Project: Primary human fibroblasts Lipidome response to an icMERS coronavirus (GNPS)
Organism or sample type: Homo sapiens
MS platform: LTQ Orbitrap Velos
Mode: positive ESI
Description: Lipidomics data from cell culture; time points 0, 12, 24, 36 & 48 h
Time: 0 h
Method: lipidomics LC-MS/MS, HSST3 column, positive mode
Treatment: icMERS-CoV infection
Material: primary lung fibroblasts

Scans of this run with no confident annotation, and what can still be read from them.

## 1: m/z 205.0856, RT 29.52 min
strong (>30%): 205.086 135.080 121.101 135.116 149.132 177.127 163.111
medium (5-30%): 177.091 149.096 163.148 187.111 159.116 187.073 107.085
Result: The ion is C12H13O3+.

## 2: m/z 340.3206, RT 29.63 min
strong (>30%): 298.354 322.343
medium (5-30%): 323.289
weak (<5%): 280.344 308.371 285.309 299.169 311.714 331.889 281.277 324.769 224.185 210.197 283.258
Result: The ion is C21H42NO2+. A better scan would help confirm this. Some main peaks are unassigned, so the spectrum may be mixed.

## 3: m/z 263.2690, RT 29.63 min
strong (>30%): 132.138 [C7H18NO+]
weak (<5%): 245.226 123.117 109.101 146.153 95.085 137.132 175.111
Result: Best ion formula, uncertain: C14H35N2O2+. A better scan would help confirm this. Confidence 0.70.

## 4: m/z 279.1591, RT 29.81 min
strong (>30%): 149.023 [C8H5O3+]
weak (<5%): 109.101 111.081 137.096 123.117 261.258
Result: [M+H]+ of C16H22O4; a weak lead is Dibutyl phthalate, CCCCOC(=O)c1ccccc1C(=O)OCCCC or something close to it. Class: Benzene and substituted derivatives. Confidence 0.52.
Structure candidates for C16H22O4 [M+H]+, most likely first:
  Dibutyl phthalate, CCCCOC(=O)c1ccccc1C(=O)OCCCC (0.52)
  Diisobutyl phthalate, CC(C)COC(=O)c1ccccc1C(=O)OCC(C)C (0.07)
  MEHP, CCCCC(CC)COC(=O)c1ccccc1C(=O)O (0.05)
  other (0.36)

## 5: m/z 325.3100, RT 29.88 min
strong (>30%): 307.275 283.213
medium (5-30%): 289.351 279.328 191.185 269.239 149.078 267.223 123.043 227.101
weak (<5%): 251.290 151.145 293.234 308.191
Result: The ion is C21H41O2+. A better scan would help confirm this. Some main peaks are unassigned, so the spectrum may be mixed.

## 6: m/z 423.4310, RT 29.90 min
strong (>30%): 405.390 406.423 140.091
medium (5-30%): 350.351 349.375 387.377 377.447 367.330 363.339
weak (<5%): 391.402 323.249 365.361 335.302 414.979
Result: The ion is C27H55N2O+. A better scan would help confirm this. Some main peaks are unassigned, so the spectrum may be mixed.

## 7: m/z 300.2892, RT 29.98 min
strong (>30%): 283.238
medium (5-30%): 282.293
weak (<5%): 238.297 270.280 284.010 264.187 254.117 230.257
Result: The ion is C18H38NO2+. A better scan would help confirm this. Some main peaks are unassigned, so the spectrum may be mixed.

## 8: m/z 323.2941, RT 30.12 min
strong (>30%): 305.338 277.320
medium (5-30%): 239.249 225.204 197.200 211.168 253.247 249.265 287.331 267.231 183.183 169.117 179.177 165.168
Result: The ion is C21H39O2+. A better scan would help confirm this. Some main peaks are unassigned, so the spectrum may be mixed.

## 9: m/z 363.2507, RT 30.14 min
strong (>30%): 363.250 [C20H36NaO4+ precursor] 251.125 [C12H20NaO4+]
medium (5-30%): 139.000 [C4H4NaO4+] 251.197 [C14H28NaO2+] 149.023
weak (<5%): 109.101 95.085 123.117 137.132 149.132 111.116
Result: Likely Bis(2-ethylhexyl), CCCCC(CC)COC(=O)C=CC(=O)OCC(CC)CCCC or a close isomer (C20H36O4, [M+Na]+). Class: Fatty Acyls. Confidence 0.76.
Structure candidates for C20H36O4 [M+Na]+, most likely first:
  Bis(2-ethylhexyl), CCCCC(CC)COC(=O)C=CC(=O)OCC(CC)CCCC (0.38)
  2-Butenedioic acid (2Z)-, dioctyl ester, CCCCCCCCOC(=O)C=CC(=O)OCCCCCCCC (0.07)
  bis(6-methylheptyl) (Z)-but-2-enedioate, CC(C)CCCCCOC(=O)C=CC(=O)OCCCCCC(C)C (0.03)
  other (0.52)

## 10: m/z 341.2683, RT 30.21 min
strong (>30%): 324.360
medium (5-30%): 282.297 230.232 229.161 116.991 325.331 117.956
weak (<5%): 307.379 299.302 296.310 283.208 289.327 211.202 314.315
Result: Best ion formula, uncertain: C20H37O4+. This ion alone may not settle the call. Some main peaks are unassigned, so the spectrum may be mixed.

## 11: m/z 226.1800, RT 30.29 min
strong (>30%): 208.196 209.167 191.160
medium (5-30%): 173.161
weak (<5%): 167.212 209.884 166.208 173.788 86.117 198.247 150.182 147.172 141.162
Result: Best ion formula, uncertain: C13H24NO2+. A better scan would help confirm this. Some main peaks are unassigned, so the spectrum may be mixed.

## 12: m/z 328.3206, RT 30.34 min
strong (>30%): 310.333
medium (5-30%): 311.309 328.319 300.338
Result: The ion is C20H42NO2+. Some main peaks are unassigned, so the spectrum may be mixed.

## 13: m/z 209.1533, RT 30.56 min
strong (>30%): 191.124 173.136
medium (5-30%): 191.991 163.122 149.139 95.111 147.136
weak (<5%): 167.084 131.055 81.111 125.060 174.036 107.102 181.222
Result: The ion is C13H21O2+. A better scan would help confirm this. Some main peaks are unassigned, so the spectrum may be mixed.

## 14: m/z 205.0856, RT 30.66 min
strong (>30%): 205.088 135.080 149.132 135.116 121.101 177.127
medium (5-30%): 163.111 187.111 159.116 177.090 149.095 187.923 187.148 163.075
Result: The ion is C12H13O3+.

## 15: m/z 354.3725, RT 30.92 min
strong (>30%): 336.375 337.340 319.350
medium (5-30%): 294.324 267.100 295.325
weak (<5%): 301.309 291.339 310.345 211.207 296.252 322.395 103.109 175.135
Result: Best ion formula, uncertain: C23H48NO+. A better scan would help confirm this. Some main peaks are unassigned, so the spectrum may be mixed.

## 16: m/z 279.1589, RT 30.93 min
strong (>30%): 149.023 [C8H5O3+]
weak (<5%): 95.086 109.101 123.116 261.220 121.100 123.080 125.096
Result: [M+H]+ of C16H22O4; a weak lead is Dibutyl phthalate, CCCCOC(=O)c1ccccc1C(=O)OCCCC or something close to it. Class: Benzene and substituted derivatives. Confidence 0.52.
Structure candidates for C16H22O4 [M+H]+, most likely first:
  Dibutyl phthalate, CCCCOC(=O)c1ccccc1C(=O)OCCCC (0.52)
  Diisobutyl phthalate, CC(C)COC(=O)c1ccccc1C(=O)OCC(C)C (0.07)
  MEHP, CCCCC(CC)COC(=O)c1ccccc1C(=O)O (0.05)
  other (0.36)

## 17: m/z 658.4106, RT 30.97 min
strong (>30%): 285.148 [C18H21O3+] 341.210 [C22H29O3+] 135.080 [C9H11O+]
medium (5-30%): 133.064 [C9H9O+] 189.127 [C13H17O+]
weak (<5%): 241.215 191.106 173.095 255.158 107.049 183.101 133.086 163.111 151.075
Result: C41H56NO6+; most likely C41H52O6 as [M+NH4]+. No structure assigned. Class: Benzene and substituted derivatives. Confidence 0.87.
Structure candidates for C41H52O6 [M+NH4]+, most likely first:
  CC(C)(C)c1ccc(OCC(O)COc2ccc(C(C)(C)c3ccc(OCC(O)COc4ccc(C(C)(C)C)cc4)cc3)cc2)cc1 (in silico) (0.22)
  other (0.78)

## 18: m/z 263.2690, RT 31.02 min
strong (>30%): 132.138 [C7H18NO+]
medium (5-30%): 183.080 165.069
weak (<5%): 123.116 109.101 95.085 107.049 245.225 146.153 193.075 184.083 181.064 245.034 123.080
Result: Best ion formula, uncertain: C14H35N2O2+. Confidence 0.84.

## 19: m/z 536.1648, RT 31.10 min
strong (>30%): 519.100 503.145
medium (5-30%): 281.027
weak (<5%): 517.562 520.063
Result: Likely siloxane background ion. A better scan would help confirm this. Confidence 0.93.

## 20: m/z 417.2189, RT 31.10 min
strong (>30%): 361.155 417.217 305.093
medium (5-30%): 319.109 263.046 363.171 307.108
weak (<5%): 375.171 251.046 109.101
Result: Ranked ion formulas (unconfirmed): C23H33N2O3S+ 0.17. Mass differences fit C4H8 to 361.155.

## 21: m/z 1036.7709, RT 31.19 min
strong (>30%): 133.085 [C6H13O3+]
medium (5-30%): 177.111 [C8H17O4+] 117.090 [C6H13O2+] 131.069 [C6H11O3+] 97.101 [C7H13+] 106.887 111.116 [C8H15+] 673.032
weak (<5%): 609.080 838.637 705.581 467.474 253.136 237.084
Result: C52H110NO18+; most likely C52H106O18 as [M+NH4]+. No structure assigned. Confidence 0.75.
Structure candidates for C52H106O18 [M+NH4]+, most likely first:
  CCCCCCCCCCCCCCCCCCOCCOCCOCCOCCOCCOCCOCCOCCOCCOCCOCCOCCOCCOCCOCCOCCOCCO (0.30)
  other (0.70)

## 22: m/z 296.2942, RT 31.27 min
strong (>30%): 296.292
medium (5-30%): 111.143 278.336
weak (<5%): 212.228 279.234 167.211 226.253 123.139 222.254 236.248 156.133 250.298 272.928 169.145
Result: Best ion formula, uncertain: C19H38NO+. A better scan would help confirm this.

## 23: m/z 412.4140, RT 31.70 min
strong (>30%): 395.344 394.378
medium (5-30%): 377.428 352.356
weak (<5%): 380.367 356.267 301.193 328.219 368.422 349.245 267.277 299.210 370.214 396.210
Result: Best ion formula, uncertain: C26H54NO2+. A better scan would help confirm this. Some main peaks are unassigned, so the spectrum may be mixed.

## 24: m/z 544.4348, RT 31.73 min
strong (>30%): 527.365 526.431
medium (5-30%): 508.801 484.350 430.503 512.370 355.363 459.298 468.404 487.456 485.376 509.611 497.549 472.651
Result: Best ion formula, uncertain: C34H58NO4+. A better scan would help confirm this.

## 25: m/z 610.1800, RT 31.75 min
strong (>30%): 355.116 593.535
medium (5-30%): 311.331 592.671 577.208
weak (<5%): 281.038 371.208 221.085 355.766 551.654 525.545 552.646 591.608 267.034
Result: Likely siloxane background ion. A better scan would help confirm this. Confidence 0.93.

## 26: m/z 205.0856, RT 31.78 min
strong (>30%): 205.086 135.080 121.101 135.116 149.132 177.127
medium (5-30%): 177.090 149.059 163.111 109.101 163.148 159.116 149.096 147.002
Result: The ion is C12H13O3+.

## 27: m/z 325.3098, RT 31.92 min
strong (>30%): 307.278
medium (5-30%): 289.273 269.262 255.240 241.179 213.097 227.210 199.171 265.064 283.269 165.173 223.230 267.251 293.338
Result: Best ion formula, uncertain: C21H41O2+. A better scan would help confirm this. Some main peaks are unassigned, so the spectrum may be mixed.

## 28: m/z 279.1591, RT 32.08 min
strong (>30%): 149.023 [C8H5O3+]
weak (<5%): 95.086 109.101 121.101 261.256
Result: [M+H]+ of C16H22O4; a weak lead is Dibutyl phthalate, CCCCOC(=O)c1ccccc1C(=O)OCCCC or something close to it. Class: Benzene and substituted derivatives. Confidence 0.52.
Structure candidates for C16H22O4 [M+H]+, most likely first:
  Dibutyl phthalate, CCCCOC(=O)c1ccccc1C(=O)OCCCC (0.52)
  Diisobutyl phthalate, CC(C)COC(=O)c1ccccc1C(=O)OCC(C)C (0.07)
  MEHP, CCCCC(CC)COC(=O)c1ccccc1C(=O)O (0.05)
  other (0.36)

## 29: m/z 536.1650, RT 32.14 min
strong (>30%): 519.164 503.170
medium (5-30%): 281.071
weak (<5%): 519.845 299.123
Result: Likely siloxane background ion. A better scan would help confirm this. Confidence 0.93.
